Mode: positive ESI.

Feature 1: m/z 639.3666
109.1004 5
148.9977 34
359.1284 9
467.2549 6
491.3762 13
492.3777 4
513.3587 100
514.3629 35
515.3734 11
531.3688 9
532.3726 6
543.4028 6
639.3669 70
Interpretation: Best ion formula, uncertain: C32H57NaO9P+. Retention time: 8.9 min.

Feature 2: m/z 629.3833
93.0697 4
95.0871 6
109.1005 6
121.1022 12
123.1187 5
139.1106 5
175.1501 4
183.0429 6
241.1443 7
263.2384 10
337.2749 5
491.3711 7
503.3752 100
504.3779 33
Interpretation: Low-mass fragments fit 121.1022 C9H13+, 109.1005 C8H13+. Formula candidates: C40H53O6+, score 0.25. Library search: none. Retention time: 8.9 min.

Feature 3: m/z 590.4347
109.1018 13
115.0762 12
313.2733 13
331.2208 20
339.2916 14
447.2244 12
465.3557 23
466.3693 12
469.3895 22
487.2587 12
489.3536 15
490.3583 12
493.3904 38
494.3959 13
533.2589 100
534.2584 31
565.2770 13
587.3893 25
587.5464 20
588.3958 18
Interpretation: Low-mass fragments fit 115.0762 C6H11O2+, 109.1018 C8H13+. No formula scored well. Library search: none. Retention time: 8.9 min.

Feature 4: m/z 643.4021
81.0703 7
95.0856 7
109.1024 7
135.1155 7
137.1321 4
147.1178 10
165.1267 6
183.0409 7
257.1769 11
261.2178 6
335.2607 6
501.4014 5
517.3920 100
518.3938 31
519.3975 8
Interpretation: Low-mass fragments fit 147.1178 C11H15+, 95.0856 C7H11+, 81.0703 C6H9+. No formula scored well. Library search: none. Retention time: 9.0 min.

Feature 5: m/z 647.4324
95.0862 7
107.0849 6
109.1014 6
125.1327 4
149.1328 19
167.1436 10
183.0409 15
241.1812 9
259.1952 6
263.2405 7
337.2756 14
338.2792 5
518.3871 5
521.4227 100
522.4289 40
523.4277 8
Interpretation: C34H64O9P+; most likely C34H63O9P as [M+H]+. No structure assigned. Estimated probability 0.74. Retention time: 9.1 min.
Fragment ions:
  521.4227 C32H57O5+ loss of C2H7O4P
  337.2756 C21H37O3+
  241.1812 C14H25O3+
  183.0409 C5H12O5P+
  167.1436 C11H19O+
  149.1328 C11H17+
  125.1327 C9H17+
  109.1014 C8H13+
  107.0849 C8H11+
  95.0862 C7H11+
Possible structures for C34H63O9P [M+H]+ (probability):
  CCCCCC=CCC=CCCCCCCCC(=O)OC(COC(=O)CCCCCCCCCCO)COP(=O)(O)OCC (in silico) (0.11)
  CCCCCC=CCC=CCCCCCCCC(=O)OCC(COP(=O)(O)OCC)OC(=O)CCCCCCCCCCO (in silico) (0.05)
  something else (0.84)

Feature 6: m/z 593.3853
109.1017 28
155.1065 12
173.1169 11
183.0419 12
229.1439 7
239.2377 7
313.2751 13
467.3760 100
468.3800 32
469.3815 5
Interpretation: C30H58O9P+; most likely C30H57O9P as [M+H]+. No structure assigned. Estimated probability 0.82. Retention time: 9.3 min.
Fragment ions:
  467.3760 C28H51O5+ loss of C2H7O4P
  313.2751 C19H37O3+
  239.2377 C16H31O+
  229.1439 C12H21O4+
  183.0419 C5H12O5P+
  173.1169 C9H17O3+
  155.1065 C9H15O2+
  109.1017 C8H13+
Possible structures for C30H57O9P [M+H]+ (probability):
  CCCCCCCCCCCCCCCC(=O)OCC(COP(=O)(O)OCC)OC(=O)CCCCCCCC=O (in silico) (0.20)
  something else (0.80)

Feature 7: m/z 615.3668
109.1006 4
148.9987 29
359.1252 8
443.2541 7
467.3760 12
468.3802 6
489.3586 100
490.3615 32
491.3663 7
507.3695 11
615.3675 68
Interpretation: C30H57NaO9P+; most likely C30H57O9P as [M+Na]+. No structure assigned. Retention time: 9.3 min.

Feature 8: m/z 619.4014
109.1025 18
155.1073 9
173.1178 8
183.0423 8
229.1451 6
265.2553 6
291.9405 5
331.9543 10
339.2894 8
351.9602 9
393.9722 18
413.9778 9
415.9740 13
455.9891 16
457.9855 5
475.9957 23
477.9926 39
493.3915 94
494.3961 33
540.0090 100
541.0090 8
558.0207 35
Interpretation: Low-mass fragments fit 173.1178 C9H17O3+, 155.1073 C9H15O2+. No formula scored well. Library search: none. Retention time: 9.5 min.

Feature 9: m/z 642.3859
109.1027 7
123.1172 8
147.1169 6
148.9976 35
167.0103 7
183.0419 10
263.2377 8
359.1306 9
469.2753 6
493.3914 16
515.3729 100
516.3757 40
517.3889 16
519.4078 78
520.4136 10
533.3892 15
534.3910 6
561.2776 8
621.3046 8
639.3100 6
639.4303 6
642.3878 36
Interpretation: Low-mass fragments fit 147.1169 C11H15+, 123.1172 C9H15+. No formula scored well. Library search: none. Retention time: 9.5 min.

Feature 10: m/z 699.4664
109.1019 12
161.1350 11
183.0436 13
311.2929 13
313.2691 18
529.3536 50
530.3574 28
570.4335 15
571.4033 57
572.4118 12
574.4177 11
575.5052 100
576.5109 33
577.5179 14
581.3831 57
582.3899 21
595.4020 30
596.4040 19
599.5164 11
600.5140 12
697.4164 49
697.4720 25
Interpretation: Low-mass fragments fit 109.1019 C8H13+. No formula scored well. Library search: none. Retention time: 9.6 min.

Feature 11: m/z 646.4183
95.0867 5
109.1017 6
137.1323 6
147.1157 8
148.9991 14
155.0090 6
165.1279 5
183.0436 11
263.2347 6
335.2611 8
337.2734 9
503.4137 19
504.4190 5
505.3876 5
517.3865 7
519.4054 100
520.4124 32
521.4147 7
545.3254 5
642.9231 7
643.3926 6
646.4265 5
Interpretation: Low-mass fragments fit 165.1279 C11H17O+, 137.1323 C10H17+, 109.1017 C8H13+. No formula scored well. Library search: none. Retention time: 9.6 min.

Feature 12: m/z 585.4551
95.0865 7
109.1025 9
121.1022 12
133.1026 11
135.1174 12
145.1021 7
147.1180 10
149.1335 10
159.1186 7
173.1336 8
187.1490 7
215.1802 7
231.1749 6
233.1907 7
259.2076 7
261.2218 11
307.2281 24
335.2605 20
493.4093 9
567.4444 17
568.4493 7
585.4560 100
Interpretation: Precursor loses H2O to 567.4444. Low-mass fragments fit 173.1336 C13H17+, 145.1021 C11H13+, 135.1174 C10H15+, 121.1022 C9H13+, 95.0865 C7H11+. No formula scored well. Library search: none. Retention time: 9.8 min.

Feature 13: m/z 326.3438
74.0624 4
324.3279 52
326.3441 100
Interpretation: Best ion formula, uncertain: C21H44NO+. This scan alone may not settle the call. Retention time: 9.8 min.

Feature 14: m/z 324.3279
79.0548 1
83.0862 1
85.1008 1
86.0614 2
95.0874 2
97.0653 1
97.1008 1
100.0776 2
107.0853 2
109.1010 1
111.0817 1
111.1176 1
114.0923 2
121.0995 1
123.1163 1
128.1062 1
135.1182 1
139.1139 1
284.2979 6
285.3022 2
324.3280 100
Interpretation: Best ion formula, uncertain: C21H42NO+. This scan alone may not settle the call. Estimated probability 0.76. Retention time: 9.9 min.
Fragment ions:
  324.3280 C21H42NO+ precursor
  128.1062 C7H14NO+ loss of C14H28
  123.1163 C9H15+
  114.0923 C6H12NO+
  111.1176 C8H15+
  109.1010 C8H13+
  107.0853 C8H11+
  97.1008 C7H13+
  97.0653 C6H9O+
  85.1008 C6H13+
  83.0862 C6H11+
  79.0548 C6H7+

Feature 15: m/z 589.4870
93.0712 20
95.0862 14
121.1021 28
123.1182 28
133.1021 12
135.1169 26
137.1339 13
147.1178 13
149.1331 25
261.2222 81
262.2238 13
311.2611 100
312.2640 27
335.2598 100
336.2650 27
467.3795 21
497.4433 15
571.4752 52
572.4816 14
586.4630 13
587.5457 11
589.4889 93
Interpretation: Precursor loses H2O to 571.4752. Low-mass fragments fit 149.1331 C11H17+, 147.1178 C11H15+, 135.1169 C10H15+, 133.1021 C10H13+, 121.1021 C9H13+, 95.0862 C7H11+. No formula scored well. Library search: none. Retention time: 9.9 min.

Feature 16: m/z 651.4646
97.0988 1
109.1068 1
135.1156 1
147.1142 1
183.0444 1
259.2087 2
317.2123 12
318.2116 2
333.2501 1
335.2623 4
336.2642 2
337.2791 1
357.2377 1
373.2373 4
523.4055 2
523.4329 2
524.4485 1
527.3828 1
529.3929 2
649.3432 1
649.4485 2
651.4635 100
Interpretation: No formula scored well. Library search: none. Retention time: 9.9 min.

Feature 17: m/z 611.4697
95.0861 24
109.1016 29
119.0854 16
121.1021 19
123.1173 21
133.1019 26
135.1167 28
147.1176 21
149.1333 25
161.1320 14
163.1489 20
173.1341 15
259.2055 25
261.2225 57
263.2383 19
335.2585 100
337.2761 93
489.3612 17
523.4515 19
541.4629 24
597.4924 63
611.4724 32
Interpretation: Best ion formula, uncertain: C39H63O5+. Retention time: 9.9 min.
Fragment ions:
  611.4724 C39H63O5+ precursor
  541.4629 C36H61O3+ loss of C3H2O2
  523.4515 C36H59O2+ loss of C3H4O3
  335.2585 C21H35O3+
  263.2383 C18H31O+
  261.2225 C18H29O+
  259.2055 C18H27O+
  163.1489 C12H19+
  161.1320 C12H17+
  149.1333 C11H17+
  147.1176 C11H15+
  135.1167 C10H15+
  133.1019 C10H13+
  123.1173 C9H15+
  121.1021 C9H13+
  119.0854 C9H11+
  109.1016 C8H13+
  95.0861 C7H11+

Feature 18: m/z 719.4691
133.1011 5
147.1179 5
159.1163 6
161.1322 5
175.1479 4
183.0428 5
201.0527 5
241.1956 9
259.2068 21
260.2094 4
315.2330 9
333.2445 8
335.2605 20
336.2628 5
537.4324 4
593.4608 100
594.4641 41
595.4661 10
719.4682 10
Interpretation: C41H68O8P+; most likely C41H67O8P as [M+H]+. No structure assigned. Retention time: 10.0 min.

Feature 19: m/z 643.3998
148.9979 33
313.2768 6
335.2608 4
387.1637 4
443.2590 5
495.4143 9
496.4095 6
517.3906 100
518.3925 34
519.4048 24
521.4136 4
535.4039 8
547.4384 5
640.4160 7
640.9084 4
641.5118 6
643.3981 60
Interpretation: Best ion formula, uncertain: C32H61NaO9P+. Retention time: 10.1 min.

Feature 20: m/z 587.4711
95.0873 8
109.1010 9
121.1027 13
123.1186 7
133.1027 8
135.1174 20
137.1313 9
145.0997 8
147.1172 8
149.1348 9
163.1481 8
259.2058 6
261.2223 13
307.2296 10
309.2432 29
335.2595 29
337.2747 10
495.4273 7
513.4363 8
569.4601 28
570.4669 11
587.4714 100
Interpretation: Best ion formula, uncertain: C37H63O5+. Retention time: 10.1 min.
Fragment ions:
  587.4714 C37H63O5+ precursor
  570.4669 C37H62O4+•
  569.4601 C37H61O4+ loss of H2O
  337.2747 C21H37O3+
  335.2595 C21H35O3+
  309.2432 C19H33O3+
  261.2223 C18H29O+
  259.2058 C18H27O+
  163.1481 C12H19+
  147.1172 C11H15+
  137.1313 C10H17+
  135.1174 C10H15+
  109.1010 C8H13+

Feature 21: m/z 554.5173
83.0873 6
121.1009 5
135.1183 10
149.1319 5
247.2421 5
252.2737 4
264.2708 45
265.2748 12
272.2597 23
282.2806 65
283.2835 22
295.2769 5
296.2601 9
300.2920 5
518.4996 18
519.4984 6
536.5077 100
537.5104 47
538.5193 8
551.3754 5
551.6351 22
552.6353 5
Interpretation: The ion is C34H68NO4+. Retention time: 10.1 min.

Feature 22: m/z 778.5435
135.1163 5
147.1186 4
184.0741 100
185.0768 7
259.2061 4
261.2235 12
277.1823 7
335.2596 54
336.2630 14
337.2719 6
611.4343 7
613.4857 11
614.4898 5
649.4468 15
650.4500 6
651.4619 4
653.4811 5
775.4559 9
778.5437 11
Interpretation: C44H77NO8P+; most likely C44H76NO8P as [M+H]+. No structure assigned. Estimated probability 0.84. Retention time: 10.2 min.
Fragment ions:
  778.5437 C44H77NO8P+ precursor
  337.2719 C21H37O3+
  335.2596 C21H35O3+
  259.2061 C18H27O+
  184.0741 C5H15NO4P+
  135.1163 C10H15+

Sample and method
Source given for the study: food metagenome
Instrument: maXis
Sample metadata: food category: food_source_plant; material: Kohlrabi_raw; extract: ethanol-water (19:1); setting: solid material, frozen; method: C18 reverse phase UHPLC, ESI positive, Bruker maXis impact HD
Title: GFOP - Food - Beverage - Data set 1
Repository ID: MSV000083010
